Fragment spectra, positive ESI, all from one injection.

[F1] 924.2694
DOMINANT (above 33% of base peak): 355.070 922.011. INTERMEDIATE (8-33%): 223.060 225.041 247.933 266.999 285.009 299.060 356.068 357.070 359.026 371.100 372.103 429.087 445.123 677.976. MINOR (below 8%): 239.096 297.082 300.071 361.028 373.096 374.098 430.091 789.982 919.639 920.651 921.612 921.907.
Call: Likely siloxane background ion. RT = 595 s

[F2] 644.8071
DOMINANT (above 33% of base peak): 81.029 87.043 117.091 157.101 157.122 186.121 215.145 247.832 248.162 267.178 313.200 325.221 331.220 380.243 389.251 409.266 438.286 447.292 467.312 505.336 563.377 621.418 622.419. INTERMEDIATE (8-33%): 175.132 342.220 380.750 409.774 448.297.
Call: Low-mass fragments fit 157.122 C9H17O2+, 157.101 C12H13+. No formula scored well. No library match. RT = 591 s

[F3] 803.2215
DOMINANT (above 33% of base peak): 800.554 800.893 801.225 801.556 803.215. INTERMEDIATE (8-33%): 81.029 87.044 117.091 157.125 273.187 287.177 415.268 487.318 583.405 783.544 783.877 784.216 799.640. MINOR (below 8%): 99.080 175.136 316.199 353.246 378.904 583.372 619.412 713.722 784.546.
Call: Low-mass fragments fit 117.091 C6H13O2+, 99.080 C6H11O+, 87.044 C4H7O2+. No formula scored well. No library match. RT = 611 s

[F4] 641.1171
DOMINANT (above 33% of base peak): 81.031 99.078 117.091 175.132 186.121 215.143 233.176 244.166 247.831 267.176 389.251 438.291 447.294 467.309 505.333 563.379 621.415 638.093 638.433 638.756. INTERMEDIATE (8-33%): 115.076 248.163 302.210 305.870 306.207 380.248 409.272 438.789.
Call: Tentative composition C30H25O16+. A better scan would help confirm this. Some main peaks are unassigned, so the spectrum may be mixed. RT = 587 s

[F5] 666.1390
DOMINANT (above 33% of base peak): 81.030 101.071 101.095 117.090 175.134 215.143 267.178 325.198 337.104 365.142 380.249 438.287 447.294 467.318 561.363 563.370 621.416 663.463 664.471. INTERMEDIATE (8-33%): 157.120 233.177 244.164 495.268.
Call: Likely inorganic or metal-containing ion. A better scan would help confirm this. RT = 596 s

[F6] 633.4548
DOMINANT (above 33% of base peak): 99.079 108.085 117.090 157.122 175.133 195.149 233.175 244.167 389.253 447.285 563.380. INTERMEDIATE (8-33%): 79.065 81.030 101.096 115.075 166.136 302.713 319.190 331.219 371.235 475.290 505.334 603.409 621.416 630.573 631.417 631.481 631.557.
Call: Low-mass fragments fit 157.122 C9H17O2+, 101.096 C6H13O+. No formula scored well. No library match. RT = 587 s

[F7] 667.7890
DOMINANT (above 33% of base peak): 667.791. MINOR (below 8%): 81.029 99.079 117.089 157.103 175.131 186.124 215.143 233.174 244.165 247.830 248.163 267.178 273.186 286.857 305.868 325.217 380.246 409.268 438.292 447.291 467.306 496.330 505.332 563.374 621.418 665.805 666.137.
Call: Likely inorganic or metal-containing ion. A better scan would help confirm this. RT = 601 s

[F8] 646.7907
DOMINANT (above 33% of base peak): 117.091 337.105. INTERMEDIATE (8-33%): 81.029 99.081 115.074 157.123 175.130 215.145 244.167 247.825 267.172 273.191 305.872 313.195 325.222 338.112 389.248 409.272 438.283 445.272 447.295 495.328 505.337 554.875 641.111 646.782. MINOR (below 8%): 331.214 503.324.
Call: Low-mass fragments fit 157.123 C9H17O2+, 99.081 C6H11O+. No formula scored well. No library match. RT = 584 s

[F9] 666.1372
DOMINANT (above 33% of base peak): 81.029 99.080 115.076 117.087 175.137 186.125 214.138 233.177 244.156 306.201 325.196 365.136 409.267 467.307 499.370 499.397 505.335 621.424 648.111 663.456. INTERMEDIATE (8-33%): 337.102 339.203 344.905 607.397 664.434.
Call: Likely inorganic or metal-containing ion. A better scan would help confirm this. RT = 595 s

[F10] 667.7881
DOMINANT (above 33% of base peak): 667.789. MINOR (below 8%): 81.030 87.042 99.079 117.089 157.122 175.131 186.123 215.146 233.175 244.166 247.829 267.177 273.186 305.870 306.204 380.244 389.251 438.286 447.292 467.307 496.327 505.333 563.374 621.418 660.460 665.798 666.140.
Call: Likely inorganic or metal-containing ion. A better scan would help confirm this. RT = 603 s

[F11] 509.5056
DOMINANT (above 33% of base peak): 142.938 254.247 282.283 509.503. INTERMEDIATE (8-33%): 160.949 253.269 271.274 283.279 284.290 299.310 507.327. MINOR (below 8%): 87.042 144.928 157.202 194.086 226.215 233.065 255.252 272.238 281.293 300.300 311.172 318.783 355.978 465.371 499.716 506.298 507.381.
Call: Tentative composition C32H65N2O2+. A better scan would help confirm this. RT = 581 s

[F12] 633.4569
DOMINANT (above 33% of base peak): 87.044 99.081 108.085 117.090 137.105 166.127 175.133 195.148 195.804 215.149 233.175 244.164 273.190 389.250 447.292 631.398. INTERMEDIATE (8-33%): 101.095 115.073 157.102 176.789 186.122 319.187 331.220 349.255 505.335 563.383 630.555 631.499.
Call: Low-mass fragments fit 99.081 C6H11O+, 87.044 C4H7O2+. No formula scored well. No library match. RT = 589 s

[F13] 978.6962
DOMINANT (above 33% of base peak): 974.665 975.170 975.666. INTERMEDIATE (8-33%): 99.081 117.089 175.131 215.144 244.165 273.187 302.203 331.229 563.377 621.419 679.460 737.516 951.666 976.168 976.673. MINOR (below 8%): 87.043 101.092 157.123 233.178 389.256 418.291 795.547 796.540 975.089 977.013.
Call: Low-mass fragments fit 157.123 C9H17O2+, 99.081 C6H11O+. No formula scored well. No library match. RT = 600 s

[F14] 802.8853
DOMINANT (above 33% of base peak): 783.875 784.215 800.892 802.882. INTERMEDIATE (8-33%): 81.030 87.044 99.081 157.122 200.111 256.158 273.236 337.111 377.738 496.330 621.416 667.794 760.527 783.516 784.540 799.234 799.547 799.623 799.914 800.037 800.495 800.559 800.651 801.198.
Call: Low-mass fragments fit 157.122 C9H17O2+, 99.081 C6H11O+, 87.044 C4H7O2+. No formula scored well. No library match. RT = 606 s

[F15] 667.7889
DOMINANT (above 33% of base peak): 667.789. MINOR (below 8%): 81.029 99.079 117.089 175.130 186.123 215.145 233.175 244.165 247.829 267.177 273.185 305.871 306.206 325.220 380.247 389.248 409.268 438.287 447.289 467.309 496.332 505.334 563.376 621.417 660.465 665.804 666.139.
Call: Likely inorganic or metal-containing ion. A better scan would help confirm this. RT = 602 s

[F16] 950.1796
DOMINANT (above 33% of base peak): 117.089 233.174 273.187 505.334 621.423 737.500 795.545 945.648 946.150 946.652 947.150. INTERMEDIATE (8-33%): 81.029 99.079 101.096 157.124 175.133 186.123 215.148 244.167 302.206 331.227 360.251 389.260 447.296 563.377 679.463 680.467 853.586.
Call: No formula scored well. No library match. RT = 587 s

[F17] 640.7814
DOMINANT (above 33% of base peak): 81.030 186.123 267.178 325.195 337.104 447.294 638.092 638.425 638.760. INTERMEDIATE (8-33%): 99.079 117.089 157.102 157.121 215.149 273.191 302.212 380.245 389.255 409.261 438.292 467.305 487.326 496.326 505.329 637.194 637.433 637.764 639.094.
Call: Low-mass fragments fit 157.102 C12H13+. No formula scored well. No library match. RT = 585 s

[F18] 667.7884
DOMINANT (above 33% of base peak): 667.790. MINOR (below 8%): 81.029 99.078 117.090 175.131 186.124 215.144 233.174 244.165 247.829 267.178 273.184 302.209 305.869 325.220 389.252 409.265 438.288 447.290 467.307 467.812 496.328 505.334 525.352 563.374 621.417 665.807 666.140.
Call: Likely inorganic or metal-containing ion. A better scan would help confirm this. RT = 604 s

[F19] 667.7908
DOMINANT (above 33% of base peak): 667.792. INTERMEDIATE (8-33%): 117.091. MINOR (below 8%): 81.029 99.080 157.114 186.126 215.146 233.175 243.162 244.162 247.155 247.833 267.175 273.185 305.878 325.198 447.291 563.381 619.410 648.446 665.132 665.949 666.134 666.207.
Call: Likely inorganic or metal-containing ion. A better scan would help confirm this. RT = 596 s

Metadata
Source: Homo sapiens
MS platform: maXis
Sample metadata: material: feces
Title: Danone fermentation study
